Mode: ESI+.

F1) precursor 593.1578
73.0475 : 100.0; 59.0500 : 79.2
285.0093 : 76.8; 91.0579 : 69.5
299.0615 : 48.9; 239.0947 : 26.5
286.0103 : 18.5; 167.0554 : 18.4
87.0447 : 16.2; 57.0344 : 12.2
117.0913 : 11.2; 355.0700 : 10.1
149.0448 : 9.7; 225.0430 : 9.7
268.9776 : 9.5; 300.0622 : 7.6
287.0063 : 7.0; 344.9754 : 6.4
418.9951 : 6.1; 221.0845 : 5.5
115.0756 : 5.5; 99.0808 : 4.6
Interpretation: Likely siloxane background ion. It comes off at 65.6 min.

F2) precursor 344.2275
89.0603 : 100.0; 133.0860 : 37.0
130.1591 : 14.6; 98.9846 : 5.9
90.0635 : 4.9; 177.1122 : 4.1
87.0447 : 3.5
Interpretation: Small ions: 130.1591 C8H20N+, 89.0603 C4H9O2+. Possible markers: 89.0603 (polyethylene glycol unit). No confident formula. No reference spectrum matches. It comes off at 65.6 min.

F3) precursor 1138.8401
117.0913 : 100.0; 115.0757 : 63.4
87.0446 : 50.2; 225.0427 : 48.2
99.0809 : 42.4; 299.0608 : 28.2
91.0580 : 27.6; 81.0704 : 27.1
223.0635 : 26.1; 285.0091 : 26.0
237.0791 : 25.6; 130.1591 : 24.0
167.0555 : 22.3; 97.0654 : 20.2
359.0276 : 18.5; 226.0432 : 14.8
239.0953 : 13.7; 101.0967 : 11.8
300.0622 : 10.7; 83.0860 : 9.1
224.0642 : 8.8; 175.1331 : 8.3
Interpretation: Small ions: 130.1591 C8H20N+, 117.0913 C6H13O2+, 115.0757 C6H11O2+, 101.0967 C6H13O+, 99.0809 C6H11O+, 97.0654 C6H9O+, 87.0446 C4H7O2+, 83.0860 C6H11+, 81.0704 C6H9+. No confident formula. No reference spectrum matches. It comes off at 65.6 min.

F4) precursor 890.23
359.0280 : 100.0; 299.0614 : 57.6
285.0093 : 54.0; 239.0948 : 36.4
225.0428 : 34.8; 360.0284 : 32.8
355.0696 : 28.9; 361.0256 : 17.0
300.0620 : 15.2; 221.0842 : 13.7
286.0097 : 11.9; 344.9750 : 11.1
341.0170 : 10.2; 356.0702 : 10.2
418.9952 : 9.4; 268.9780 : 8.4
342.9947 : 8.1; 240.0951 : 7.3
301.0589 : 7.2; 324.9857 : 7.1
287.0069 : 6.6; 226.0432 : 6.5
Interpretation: Likely siloxane background ion. It comes off at 65.7 min.

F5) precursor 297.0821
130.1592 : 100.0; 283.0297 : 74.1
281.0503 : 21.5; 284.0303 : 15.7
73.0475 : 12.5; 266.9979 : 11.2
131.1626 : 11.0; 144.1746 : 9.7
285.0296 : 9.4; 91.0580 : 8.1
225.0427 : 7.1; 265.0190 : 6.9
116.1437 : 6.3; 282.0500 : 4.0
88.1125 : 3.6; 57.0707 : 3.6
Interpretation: No confident formula. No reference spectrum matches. It comes off at 65.7 min.

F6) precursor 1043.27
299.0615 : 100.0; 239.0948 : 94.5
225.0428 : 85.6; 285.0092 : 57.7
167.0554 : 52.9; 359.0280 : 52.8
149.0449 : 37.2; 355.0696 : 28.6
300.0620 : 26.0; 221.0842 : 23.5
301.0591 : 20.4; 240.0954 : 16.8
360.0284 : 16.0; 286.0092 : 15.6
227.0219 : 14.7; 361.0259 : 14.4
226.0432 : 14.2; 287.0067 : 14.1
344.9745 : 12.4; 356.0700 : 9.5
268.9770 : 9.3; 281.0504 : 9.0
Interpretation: Likely siloxane background ion. It comes off at 65.7 min.

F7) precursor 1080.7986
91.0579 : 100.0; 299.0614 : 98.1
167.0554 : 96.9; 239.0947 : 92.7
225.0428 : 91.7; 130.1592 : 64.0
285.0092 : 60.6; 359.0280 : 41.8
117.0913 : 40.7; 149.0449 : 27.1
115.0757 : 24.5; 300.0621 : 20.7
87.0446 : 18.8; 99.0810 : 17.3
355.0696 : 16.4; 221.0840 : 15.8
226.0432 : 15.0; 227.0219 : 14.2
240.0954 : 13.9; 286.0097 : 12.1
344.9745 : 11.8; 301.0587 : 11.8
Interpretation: Likely siloxane background ion. A better scan would help confirm this. It comes off at 65.7 min.

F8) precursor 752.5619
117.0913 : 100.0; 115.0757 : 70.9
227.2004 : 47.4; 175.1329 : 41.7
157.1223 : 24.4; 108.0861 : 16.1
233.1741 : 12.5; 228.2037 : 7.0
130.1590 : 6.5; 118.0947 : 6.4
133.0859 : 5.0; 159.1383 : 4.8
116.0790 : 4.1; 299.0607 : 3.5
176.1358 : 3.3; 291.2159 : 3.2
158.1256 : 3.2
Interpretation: Small ions: 117.0913 C6H13O2+, 115.0757 C6H11O2+. No confident formula. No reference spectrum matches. It comes off at 65.8 min.

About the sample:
Organism: Theonella swinhoei
Acquired on: Q Exactive
Sample metadata: strain: yellow chemotype; material: whole sponge
Study: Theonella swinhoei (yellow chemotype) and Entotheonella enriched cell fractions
